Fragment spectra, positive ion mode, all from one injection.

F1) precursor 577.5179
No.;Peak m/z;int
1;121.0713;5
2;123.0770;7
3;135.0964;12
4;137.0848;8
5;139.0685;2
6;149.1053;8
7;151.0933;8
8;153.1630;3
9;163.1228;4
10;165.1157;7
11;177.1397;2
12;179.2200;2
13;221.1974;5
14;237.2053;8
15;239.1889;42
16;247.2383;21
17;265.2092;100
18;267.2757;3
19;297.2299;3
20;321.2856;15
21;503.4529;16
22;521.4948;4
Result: Best ion formula, uncertain: C37H69O4+. This scan alone may not settle the call. Some main peaks are unassigned, so the spectrum may be mixed. Retention 16.6 min.

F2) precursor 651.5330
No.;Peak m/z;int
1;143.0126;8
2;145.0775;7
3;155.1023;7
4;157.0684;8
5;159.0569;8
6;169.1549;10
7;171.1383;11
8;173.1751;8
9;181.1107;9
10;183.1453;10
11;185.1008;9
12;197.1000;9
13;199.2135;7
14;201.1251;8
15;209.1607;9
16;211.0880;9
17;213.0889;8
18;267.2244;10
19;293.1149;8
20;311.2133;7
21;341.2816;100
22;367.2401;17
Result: The ion is C43H71O4+. This scan alone may not settle the call. Retention 16.7 min.

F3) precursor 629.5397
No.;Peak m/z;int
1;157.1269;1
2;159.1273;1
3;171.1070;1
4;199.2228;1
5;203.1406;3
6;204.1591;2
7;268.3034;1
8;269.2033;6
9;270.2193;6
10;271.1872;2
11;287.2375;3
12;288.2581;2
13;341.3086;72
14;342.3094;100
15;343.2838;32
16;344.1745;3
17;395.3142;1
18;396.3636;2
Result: Best ion formula, uncertain: C41H71O4+. What was isolated is the M+2 isotope of that ion. Retention 17.0 min.

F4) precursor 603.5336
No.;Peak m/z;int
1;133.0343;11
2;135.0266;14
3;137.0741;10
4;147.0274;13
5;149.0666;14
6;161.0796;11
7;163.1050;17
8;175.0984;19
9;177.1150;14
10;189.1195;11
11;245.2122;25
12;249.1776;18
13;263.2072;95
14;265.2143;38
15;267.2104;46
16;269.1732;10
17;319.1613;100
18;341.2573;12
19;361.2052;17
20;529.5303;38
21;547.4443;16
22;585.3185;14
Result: The ion is C39H71O4+. This scan alone may not settle the call. Some main peaks are unassigned, so the spectrum may be mixed. Retention 17.0 min.

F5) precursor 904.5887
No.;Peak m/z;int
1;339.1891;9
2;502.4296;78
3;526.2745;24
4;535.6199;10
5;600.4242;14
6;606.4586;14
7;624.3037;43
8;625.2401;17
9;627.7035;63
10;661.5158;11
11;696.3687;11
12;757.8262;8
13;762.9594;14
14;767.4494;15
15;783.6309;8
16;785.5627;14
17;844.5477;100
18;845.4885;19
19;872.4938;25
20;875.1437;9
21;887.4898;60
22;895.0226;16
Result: Best ion formula, uncertain: C47H87NO13P+. Retention 17.1 min.

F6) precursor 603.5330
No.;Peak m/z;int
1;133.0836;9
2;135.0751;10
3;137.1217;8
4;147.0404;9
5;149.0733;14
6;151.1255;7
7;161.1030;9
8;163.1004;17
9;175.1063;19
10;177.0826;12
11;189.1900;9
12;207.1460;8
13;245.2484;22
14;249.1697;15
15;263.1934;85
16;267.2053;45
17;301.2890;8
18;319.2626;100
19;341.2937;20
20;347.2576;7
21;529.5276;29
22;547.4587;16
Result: Best ion formula, uncertain: C39H71O4+. Retention 17.3 min.

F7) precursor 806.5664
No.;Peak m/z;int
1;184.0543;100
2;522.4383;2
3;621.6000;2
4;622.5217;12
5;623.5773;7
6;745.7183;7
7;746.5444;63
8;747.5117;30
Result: Best ion formula, uncertain: C46H81NO8P+. Some main peaks are unassigned, so the spectrum may be mixed. Retention 17.4 min.

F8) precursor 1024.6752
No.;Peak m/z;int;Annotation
1;108.9197;3;
2;146.9810;8;
3;180.1711;3;
4;184.0719;10;
5;216.9938;4;
6;238.2624;4;
7;252.2674;7;
8;264.2684;100;C18H34N+
9;282.2797;11;C18H36NO+
10;342.3767;4;
11;468.1669;3;
12;473.7845;4;
13;502.5015;5;
14;505.7515;3;
15;520.5082;17;
16;559.0850;4;
17;621.4610;3;
18;669.2507;3;
19;670.1614;3;
20;1008.9916;4;
Result: Best ion formula, uncertain: C52H98NO18+. This scan alone may not settle the call. Estimated probability 0.70. Retention 17.5 min.
Chance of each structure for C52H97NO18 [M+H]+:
  0.08 CCCCCCCCCCCCCC=CC(O)C(COC1OC(CO)C(OC2OC(CO)C(OC3OC(CO)C(O)C(O)C3O)C(O)C2O)C(O)C1O)NC(=O)CCCCCCCCCCCCCCC
  0.03 iGb3Cer d18:0/16:1, CCCCCCC=CCCCCCCCC(=O)NC(COC1OC(CO)C(OC2OC(CO)C(O)C(OC3OC(CO)C(O)C(O)C3O)C2O)C(O)C1O)C(O)CCCCCCCCCCCCCCC
  0.89 none of these

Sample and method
Organism or sample type: Homo sapiens
Extract: modified Folch chloroform/methanol
Material: plasma
Method: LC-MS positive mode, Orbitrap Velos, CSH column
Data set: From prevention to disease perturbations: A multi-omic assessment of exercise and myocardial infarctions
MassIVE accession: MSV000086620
